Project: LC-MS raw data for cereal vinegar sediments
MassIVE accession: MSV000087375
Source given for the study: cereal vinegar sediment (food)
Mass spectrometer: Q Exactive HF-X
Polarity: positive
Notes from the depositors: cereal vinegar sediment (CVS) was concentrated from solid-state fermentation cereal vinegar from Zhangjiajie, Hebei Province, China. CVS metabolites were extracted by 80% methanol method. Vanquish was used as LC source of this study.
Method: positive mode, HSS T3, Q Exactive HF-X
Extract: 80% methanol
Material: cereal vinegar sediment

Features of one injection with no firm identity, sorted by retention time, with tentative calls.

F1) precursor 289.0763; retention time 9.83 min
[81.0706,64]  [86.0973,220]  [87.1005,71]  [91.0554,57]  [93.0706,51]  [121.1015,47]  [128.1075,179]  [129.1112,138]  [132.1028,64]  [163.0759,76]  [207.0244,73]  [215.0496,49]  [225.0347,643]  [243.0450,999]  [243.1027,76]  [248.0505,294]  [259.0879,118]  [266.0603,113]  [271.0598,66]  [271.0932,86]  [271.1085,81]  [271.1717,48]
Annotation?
By mass alone: 93.0706 C7H9+, 86.0973 C5H12N+, 81.0706 C6H9+. No formula scored well. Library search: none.

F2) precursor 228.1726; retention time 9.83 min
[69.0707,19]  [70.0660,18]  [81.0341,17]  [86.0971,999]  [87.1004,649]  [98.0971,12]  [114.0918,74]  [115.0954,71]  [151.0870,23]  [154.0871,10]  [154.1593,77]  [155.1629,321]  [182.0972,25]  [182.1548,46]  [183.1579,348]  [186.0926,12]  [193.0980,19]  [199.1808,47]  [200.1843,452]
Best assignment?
By mass alone: 154.1593 C10H20N+, 114.0918 C6H12NO+, 86.0971 C5H12N+. No formula scored well. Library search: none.

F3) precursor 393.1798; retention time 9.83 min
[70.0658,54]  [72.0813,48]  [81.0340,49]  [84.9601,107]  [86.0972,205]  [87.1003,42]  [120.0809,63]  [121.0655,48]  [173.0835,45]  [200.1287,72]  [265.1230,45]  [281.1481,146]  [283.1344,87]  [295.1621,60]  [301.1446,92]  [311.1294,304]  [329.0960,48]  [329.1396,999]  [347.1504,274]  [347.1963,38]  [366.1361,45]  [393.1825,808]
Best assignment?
Best ion formula, uncertain: C18H30KN2O5+. This ion alone may not settle the call.
Peak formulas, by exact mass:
- 70.0658: C4H8N+
- 72.0813: C4H10N+
- 81.0340: C5H5O+
- 86.0972: C5H12N+
- 120.0809: C8H10N+
- 121.0655: C8H9O+
- 200.1287: C10H18NO3+
- 311.1294: C17H22KNO2+•
- 329.1396: C17H24KNO3+•
- 347.1504: C17H26KNO4+•
- 393.1825: precursor

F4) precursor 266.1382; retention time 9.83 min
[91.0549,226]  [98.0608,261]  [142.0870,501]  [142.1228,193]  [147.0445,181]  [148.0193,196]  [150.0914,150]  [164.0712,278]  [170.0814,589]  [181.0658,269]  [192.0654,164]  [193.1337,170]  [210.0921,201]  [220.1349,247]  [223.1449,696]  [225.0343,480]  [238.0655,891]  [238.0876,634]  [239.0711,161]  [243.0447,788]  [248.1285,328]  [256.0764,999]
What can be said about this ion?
Ion formula C14H20NO4+; adduct and structure open. This scan alone may not settle the call.

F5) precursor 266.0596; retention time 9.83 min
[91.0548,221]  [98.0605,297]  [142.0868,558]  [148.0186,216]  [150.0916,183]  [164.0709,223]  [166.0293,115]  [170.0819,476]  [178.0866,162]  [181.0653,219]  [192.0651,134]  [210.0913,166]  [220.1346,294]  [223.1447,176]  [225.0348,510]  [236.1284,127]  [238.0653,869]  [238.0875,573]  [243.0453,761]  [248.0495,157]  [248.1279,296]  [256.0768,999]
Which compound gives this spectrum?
Losses from the precursor: H2O to 248.0495, CO to 238.0653. By mass alone: 150.0916 C9H12NO+, 98.0605 C5H8NO+, 91.0548 C7H7+. No formula scored well. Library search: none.

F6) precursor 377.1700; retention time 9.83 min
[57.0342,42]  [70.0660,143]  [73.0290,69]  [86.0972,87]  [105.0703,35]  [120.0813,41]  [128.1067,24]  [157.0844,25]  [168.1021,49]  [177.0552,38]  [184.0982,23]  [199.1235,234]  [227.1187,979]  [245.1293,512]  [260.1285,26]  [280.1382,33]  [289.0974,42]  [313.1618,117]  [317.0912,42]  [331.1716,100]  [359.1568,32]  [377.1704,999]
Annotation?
Likely formula C19H24N2O6 ([M+H]+, ion C19H25N2O6+).
Peak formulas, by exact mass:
- 57.0342: C3H5O+
- 70.0660: C4H8N+
- 73.0290: C3H5O2+
- 86.0972: C5H12N+
- 120.0813: C8H10N+
- 168.1021: C9H14NO2+
- 199.1235: C13H15N2+
- 227.1187: C14H15N2O+
- 245.1293: C14H17N2O2+
- 289.0974: C18H13N2O2+ (loss of CH12O4)
- 377.1704: precursor

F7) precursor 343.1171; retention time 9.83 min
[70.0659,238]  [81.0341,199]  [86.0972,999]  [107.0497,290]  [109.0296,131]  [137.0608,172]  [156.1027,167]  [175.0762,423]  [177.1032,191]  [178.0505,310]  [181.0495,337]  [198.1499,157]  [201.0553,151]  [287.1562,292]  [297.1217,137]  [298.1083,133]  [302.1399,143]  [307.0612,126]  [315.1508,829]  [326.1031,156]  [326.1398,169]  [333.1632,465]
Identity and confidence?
By mass alone: 156.1027 C8H14NO2+, 137.0608 C8H9O2+, 107.0497 C7H7O+, 86.0972 C5H12N+, 81.0341 C5H5O+, 70.0659 C4H8N+. No formula scored well. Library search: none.

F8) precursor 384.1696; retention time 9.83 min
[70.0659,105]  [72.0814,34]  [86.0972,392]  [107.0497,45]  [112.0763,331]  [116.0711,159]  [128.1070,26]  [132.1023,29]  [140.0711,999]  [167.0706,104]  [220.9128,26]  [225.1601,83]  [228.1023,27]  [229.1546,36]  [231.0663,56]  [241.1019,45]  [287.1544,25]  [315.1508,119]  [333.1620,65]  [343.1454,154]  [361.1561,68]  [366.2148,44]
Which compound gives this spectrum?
By mass alone: 140.0711 C7H10NO2+, 116.0711 C5H10NO2+, 112.0763 C6H10NO+, 86.0972 C5H12N+, 70.0659 C4H8N+. No formula scored well. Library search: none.

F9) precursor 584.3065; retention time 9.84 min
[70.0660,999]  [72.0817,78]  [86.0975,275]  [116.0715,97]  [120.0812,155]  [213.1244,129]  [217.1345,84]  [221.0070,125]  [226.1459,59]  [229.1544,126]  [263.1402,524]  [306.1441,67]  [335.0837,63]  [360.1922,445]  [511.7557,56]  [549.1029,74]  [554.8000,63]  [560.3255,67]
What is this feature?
Likely formula C30H41N5O7 ([M+H]+, ion C30H42N5O7+). This ion alone may not settle the call.
Peak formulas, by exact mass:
- 70.0660: C4H8N+
- 72.0817: C4H10N+
- 86.0975: C5H12N+
- 116.0715: C5H10NO2+
- 120.0812: C8H10N+
- 213.1244: C10H17N2O3+
- 217.1345: C13H17N2O+
- 263.1402: C14H19N2O3+
- 360.1922: C19H26N3O4+

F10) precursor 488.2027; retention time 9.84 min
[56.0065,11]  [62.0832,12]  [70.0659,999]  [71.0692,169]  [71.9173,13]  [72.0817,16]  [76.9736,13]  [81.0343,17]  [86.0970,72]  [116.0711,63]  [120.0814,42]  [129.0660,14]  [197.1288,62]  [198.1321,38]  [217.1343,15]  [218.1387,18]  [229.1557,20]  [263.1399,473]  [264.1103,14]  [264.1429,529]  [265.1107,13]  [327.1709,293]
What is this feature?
By mass alone: 116.0711 C5H10NO2+, 86.0970 C5H12N+, 70.0659 C4H8N+. No formula scored well. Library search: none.

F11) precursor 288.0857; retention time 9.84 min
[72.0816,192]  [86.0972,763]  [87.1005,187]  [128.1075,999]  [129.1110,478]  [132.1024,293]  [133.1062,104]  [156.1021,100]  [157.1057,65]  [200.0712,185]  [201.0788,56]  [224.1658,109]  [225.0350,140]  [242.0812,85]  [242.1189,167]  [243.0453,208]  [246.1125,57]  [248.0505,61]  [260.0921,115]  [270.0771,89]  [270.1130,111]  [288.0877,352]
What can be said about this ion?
Likely formula C15H13NO5 ([M+H]+, ion C15H14NO5+).

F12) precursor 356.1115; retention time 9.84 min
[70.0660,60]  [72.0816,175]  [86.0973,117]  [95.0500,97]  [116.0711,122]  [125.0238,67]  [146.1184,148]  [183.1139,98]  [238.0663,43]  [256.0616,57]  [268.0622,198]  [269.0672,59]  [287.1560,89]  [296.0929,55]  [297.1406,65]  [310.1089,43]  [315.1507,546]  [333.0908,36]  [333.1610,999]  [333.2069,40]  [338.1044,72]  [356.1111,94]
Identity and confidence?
By mass alone: 146.1184 C7H16NO2+, 125.0238 C6H5O3+, 116.0711 C5H10NO2+, 95.0500 C6H7O+, 86.0973 C5H12N+, 72.0816 C4H10N+, 70.0660 C4H8N+. No formula scored well. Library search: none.

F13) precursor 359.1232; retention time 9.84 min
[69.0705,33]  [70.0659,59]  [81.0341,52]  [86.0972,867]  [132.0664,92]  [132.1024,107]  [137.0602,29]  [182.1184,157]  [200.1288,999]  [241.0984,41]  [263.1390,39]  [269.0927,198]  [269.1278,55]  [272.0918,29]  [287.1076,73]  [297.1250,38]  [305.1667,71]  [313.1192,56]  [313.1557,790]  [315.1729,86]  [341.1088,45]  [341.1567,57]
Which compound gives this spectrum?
Best ion formula, uncertain: C18H19N2O6+. This scan alone may not settle the call.

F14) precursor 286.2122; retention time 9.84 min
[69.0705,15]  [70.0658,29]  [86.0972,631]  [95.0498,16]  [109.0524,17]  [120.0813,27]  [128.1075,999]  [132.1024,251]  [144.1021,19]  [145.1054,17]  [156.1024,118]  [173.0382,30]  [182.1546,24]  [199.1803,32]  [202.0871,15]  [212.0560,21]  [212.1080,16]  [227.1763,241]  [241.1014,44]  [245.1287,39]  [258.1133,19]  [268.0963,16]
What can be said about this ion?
Best ion formula, uncertain: C14H28N3O3+. This ion alone may not settle the call.
Peak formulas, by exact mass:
- 86.0972: C5H12N+
- 128.1075: C7H14NO+
- 132.1024: C6H14NO2+
- 156.1024: C8H14NO2+
- 227.1763: C12H23N2O2+ (loss of C2H5NO)

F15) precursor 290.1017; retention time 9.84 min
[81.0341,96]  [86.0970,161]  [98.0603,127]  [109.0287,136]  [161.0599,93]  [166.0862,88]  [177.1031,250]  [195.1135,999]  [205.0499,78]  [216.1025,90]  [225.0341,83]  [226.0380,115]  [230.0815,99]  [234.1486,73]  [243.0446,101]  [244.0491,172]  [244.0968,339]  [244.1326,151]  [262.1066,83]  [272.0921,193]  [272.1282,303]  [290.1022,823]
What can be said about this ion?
Reads as metal adduct ion.

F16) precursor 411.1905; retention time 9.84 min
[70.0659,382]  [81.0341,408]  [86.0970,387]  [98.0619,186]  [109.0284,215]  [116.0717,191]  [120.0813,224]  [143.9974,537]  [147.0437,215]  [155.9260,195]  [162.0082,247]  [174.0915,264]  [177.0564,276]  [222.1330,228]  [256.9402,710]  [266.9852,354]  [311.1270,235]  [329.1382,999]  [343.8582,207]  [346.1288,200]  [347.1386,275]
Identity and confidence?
By mass alone: 120.0813 C8H10N+, 116.0717 C5H10NO2+, 86.0970 C5H12N+, 81.0341 C5H5O+, 70.0659 C4H8N+. No formula scored well. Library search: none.

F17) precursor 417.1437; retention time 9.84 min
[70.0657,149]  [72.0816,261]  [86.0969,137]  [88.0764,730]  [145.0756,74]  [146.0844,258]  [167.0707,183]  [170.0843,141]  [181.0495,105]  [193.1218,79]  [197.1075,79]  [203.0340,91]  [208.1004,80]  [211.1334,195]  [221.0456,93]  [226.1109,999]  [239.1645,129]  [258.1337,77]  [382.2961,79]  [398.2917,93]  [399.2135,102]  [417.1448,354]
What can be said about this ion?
By mass alone: 88.0764 C4H10NO+, 86.0969 C5H12N+, 72.0816 C4H10N+, 70.0657 C4H8N+. Candidate ion formulas, none certain: C16H25N4O7S+ 0.12. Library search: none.

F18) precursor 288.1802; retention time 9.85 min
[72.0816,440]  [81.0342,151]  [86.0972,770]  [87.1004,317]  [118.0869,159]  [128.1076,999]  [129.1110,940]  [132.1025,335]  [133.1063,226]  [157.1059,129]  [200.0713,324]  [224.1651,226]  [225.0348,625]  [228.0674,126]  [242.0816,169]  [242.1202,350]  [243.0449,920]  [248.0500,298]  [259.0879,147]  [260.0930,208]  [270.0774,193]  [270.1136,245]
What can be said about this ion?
Losses from the precursor: CH2O2 + H2O to 224.1651. By mass alone: 132.1025 C6H14NO2+, 128.1076 C7H14NO+, 118.0869 C5H12NO2+, 86.0972 C5H12N+, 81.0342 C5H5O+, 72.0816 C4H10N+. No formula scored well. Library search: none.

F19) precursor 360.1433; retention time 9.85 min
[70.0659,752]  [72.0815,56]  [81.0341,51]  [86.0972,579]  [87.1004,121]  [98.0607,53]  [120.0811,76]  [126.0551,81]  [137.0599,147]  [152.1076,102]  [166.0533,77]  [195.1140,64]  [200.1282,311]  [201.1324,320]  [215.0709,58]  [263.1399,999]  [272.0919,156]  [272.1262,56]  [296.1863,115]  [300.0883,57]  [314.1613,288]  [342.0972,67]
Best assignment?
Best ion formula, uncertain: C19H22NO6+. This ion alone may not settle the call.

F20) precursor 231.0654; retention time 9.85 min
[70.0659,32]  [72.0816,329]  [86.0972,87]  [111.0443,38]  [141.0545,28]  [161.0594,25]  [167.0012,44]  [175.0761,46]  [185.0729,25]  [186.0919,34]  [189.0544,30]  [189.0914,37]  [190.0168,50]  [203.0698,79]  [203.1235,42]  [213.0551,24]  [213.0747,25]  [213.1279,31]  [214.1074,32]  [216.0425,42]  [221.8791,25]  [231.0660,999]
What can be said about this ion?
By mass alone: 111.0443 C6H7O2+, 86.0972 C5H12N+, 72.0816 C4H10N+, 70.0659 C4H8N+. No formula scored well. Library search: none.

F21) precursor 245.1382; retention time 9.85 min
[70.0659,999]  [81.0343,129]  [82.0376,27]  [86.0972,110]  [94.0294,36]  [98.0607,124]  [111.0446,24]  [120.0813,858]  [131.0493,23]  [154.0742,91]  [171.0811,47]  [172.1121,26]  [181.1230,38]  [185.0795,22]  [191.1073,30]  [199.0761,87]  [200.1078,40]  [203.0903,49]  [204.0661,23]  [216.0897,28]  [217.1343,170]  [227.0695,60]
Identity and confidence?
By mass alone: 120.0813 C8H10N+, 98.0607 C5H8NO+, 86.0972 C5H12N+, 81.0343 C5H5O+, 70.0659 C4H8N+. No formula scored well. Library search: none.

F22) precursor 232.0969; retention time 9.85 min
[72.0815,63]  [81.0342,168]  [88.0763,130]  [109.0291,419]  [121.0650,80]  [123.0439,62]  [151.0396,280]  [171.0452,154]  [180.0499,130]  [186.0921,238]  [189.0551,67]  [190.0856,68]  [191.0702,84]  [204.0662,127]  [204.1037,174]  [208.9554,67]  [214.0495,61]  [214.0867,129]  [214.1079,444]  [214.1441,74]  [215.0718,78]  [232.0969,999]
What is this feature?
Ion formula C13H14NO3+; adduct and structure open.
Peak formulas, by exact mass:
- 81.0342: C5H5O+
- 109.0291: C6H5O2+
- 121.0650: C8H9O+
- 123.0439: C7H7O2+
- 151.0396: C8H7O3+ (loss of C5H7N)
- 171.0452: C11H7O2+ (loss of C2H7NO)
- 186.0921: C12H12NO+ (loss of CH2O2)
- 189.0551: C11H9O3+ (loss of C2H5N)
- 191.0702: C11H11O3+ (loss of C2H3N)
- 204.0662: C11H10NO3+ (loss of C2H4)
- 204.1037: C12H14NO2+ (loss of CO)
- 214.0867: C13H12NO2+ (loss of H2O)
- 215.0718: C13H11O3+ (loss of NH3)
- 232.0969: precursor
